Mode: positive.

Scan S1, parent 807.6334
Large, 25-100%: [748.5626 [C42H80NNaO6P+ (loss of C3H9N)],624.5695]
Small, 0-25%: [807.6358 [precursor],584.5775,504.3454,146.9819 [C2H5NaO4P+]]
Result: A weak lead: SM 40:2;O2, C45H89N2O6P, [M+Na]+. (p = 0.51). Eluted at 22.0 min.

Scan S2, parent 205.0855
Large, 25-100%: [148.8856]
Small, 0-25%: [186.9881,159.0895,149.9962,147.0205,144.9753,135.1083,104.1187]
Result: Tentative composition C12H13O3+. A better scan would help confirm this. Much of the strong signal is not assigned to this ion. Eluted at 22.9 min.

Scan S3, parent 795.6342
Large, 25-100%: [736.5618 [C41H80NNaO6P+ (loss of C3H9N)],612.5696]
Small, 0-25%: [795.6372 [precursor],263.2569,262.2533 [C18H32N+],146.9819 [C2H5NaO4P+]]
Result: Likely formula C44H89N2O6P ([M+Na]+, ion C44H89N2NaO6P+). (p = 0.76). Eluted at 22.8 min.

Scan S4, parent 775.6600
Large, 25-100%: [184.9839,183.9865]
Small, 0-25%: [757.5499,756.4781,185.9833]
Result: Tentative composition C44H90N2O6P+. What was isolated is the M+2 isotope of that ion. Eluted at 22.6 min.

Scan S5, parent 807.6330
Large, 25-100%: [748.5623 [C42H80NNaO6P+ (loss of C3H9N)],624.5693]
Small, 0-25%: [807.6364 [precursor],146.9819 [C2H5NaO4P+]]
Result: A weak lead: SM 40:2;O2, C45H89N2O6P, [M+Na]+. (p = 0.51). Eluted at 22.3 min.

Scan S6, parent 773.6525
Large, 25-100%: [183.9911 [C7H5O4P+•]]
Small, 0-25%: [756.5812,755.5864,184.9570]
Result: Probably SM 39:1;O2, C44H89N2O6P, as [M+H]+. A better scan would help confirm this. (p = 0.73). Eluted at 22.8 min.

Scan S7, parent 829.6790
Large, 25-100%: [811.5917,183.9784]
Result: Tentative composition C47H94N2O7P+. A better scan would help confirm this. (p = 0.79). Eluted at 22.8 min.

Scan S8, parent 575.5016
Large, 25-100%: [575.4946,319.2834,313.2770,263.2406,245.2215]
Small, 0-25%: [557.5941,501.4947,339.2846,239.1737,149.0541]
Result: Tentative composition C37H67O4+. Much of the strong signal is not assigned to this ion. Eluted at 22.3 min.

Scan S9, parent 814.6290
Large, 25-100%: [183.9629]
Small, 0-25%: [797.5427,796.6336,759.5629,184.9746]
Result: The ion is C46H89NO8P+. A better scan would help confirm this. Eluted at 22.5 min.

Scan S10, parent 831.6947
Large, 25-100%: [184.0732 [C5H15NO4P+]]
Small, 0-25%: [124.9998 [C2H6O4P+]]
Result: Likely formula C47H95N2O7P ([M+H]+, ion C47H96N2O7P+). (p = 0.83). Eluted at 22.5 min.

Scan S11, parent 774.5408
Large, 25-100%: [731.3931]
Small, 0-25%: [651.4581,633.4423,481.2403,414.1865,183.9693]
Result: Tentative composition C43H78NNaO7P+. A better scan would help confirm this. Much of the strong signal is not assigned to this ion. Eluted at 21.8 min.

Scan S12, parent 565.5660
Large, 25-100%: [327.3372 [C20H43N2O+],310.3105 [C20H40NO+],299.3061 [C18H39N2O+],282.2794 [C18H36NO+]]
Small, 0-25%: [309.3268 [C20H41N2+],281.2955 [C18H37N2+]]
Result: Likely N-[2-(hexadecanoylamino)ethyl]octadecanamide, CCCCCCCCCCCCCCCCCC(=O)NCCNC(=O)CCCCCCCCCCCCCCC or a close isomer (C36H72N2O2, [M+H]+). Class: Fatty Acyls. (p = 0.73). Eluted at 22.8 min.
Structure candidates for C36H72N2O2 [M+H]+, most likely first: N-[2-(hexadecanoylamino)ethyl]octadecanamide, CCCCCCCCCCCCCCCCCC(=O)NCCNC(=O)CCCCCCCCCCCCCCC 0.73; other 0.27

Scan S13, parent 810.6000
Large, 25-100%: [627.5317 [C39H72NaO4+ (loss of C5H14NO4P)],605.5512 [C39H73O4+],184.0734,146.9819 [C2H5NaO4P+]]
Small, 0-25%: [810.5984 [precursor],751.5238 [C41H77NaO8P+ (loss of C3H9N)],628.5385,626.5753,467.2540 [C23H41NaO6P+]]
Result: Tentative composition C44H86NNaO8P+. A better scan would help confirm this. (p = 0.89). Eluted at 22.0 min.

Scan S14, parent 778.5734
Large, 25-100%: [392.1971 [C21H31NO4P+],387.1781]
Small, 0-25%: [760.4492,637.4693,418.1732]
Result: The ion is C45H81NO7P+. A better scan would help confirm this. (p = 0.98). Eluted at 21.8 min.

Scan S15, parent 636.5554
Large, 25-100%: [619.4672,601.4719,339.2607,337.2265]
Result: Tentative composition C39H74NO5+. A better scan would help confirm this. Much of the strong signal is not assigned to this ion. Eluted at 22.4 min.

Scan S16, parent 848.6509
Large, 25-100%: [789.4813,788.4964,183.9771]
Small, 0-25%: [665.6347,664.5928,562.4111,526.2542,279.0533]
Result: Tentative composition C50H91NO7P+. A better scan would help confirm this. Much of the strong signal is not assigned to this ion. Eluted at 22.7 min.

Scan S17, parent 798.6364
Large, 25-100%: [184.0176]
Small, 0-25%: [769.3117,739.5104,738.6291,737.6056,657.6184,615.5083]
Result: Tentative composition C46H89NO7P+. A better scan would help confirm this. Eluted at 22.4 min.

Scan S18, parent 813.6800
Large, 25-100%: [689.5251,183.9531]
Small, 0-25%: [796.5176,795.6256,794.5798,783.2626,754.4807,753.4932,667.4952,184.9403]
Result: Tentative composition C47H94N2O6P+. A better scan would help confirm this. Much of the strong signal is not assigned to this ion. Eluted at 22.8 min.

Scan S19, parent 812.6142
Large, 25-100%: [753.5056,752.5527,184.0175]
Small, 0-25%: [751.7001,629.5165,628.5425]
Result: Tentative composition C46H87NO8P+. A better scan would help confirm this. Eluted at 21.9 min.

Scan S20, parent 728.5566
Large, 25-100%: [392.2097 [C22H33O4P+•]]
Small, 0-25%: [710.4666,390.2314,337.2166 [C23H29O2+]]
Result: Tentative composition C41H79NO7P+. A better scan would help confirm this. (p = 0.79). Eluted at 22.0 min.

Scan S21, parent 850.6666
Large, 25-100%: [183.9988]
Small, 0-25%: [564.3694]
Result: The ion is C50H93NO7P+. A better scan would help confirm this. Eluted at 22.9 min.

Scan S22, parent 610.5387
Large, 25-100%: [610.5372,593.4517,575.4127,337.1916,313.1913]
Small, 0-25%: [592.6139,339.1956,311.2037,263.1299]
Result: The ion is C37H72NO5+. A better scan would help confirm this. Much of the strong signal is not assigned to this ion. Eluted at 22.3 min.

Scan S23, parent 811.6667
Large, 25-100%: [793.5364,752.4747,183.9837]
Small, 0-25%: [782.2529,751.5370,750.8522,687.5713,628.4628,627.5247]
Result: The ion is C47H92N2O6P+. A better scan would help confirm this. Much of the strong signal is not assigned to this ion. Eluted at 22.7 min.

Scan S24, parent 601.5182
Large, 25-100%: [601.5198 [precursor],95.0854 [C7H11+]]
Small, 0-25%: [545.4940 [C36H65O3+ (loss of C3H4O)],527.4832 [C36H63O2+ (loss of C3H6O2)],263.2372 [C18H31O+],135.1170 [C10H15+],123.1169 [C9H15+],121.1012 [C9H13+],109.1011 [C8H13+],97.1010 [C7H13+]]
Result: Tentative composition C39H69O4+. (p = 0.85). Eluted at 22.4 min.

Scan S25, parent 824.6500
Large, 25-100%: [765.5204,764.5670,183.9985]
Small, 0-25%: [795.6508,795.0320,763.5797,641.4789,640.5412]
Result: Tentative composition C48H91NO7P+. A better scan would help confirm this. Eluted at 22.6 min.

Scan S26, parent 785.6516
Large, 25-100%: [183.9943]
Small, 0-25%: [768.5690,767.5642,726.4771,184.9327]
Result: The ion is C45H90N2O6P+. A better scan would help confirm this. Eluted at 21.9 min.

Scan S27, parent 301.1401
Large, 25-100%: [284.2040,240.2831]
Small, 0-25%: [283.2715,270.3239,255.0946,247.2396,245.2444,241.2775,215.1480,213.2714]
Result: The ion is C16H22NaO4+. Another ion of the same compound would help confirm this. Eluted at 22.9 min.

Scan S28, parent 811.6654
Large, 25-100%: [751.5157,184.0509 [C12H8O2+•]]
Small, 0-25%: [793.6302,753.5546,752.5158,628.5681 [C41H74NO3+ (loss of C6H18NO3P)],627.5504,184.8694]
Result: Tentative composition C47H92N2O6P+. A better scan would help confirm this. (p = 0.69). Eluted at 22.1 min.

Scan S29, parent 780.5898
Large, 25-100%: [420.2499 [C20H39NO6P+]]
Small, 0-25%: [762.5408,361.2006]
Result: The ion is C45H83NO7P+. A better scan would help confirm this. (p = 0.97). Eluted at 23.0 min.

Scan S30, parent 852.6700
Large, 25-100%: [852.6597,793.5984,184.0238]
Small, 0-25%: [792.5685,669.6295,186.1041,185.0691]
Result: Tentative composition C50H93NO7P+. What was isolated is the M+2 isotope of that ion. Eluted at 22.9 min.

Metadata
Sample origin: Homo sapiens
Instrument: LTQ Velos ETD
Study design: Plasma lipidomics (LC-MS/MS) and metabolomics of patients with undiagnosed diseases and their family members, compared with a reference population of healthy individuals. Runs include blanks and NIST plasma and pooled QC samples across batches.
Method: LC-MS/MS lipidomics, positive mode
Clinical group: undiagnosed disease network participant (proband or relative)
Material: blood plasma
Study: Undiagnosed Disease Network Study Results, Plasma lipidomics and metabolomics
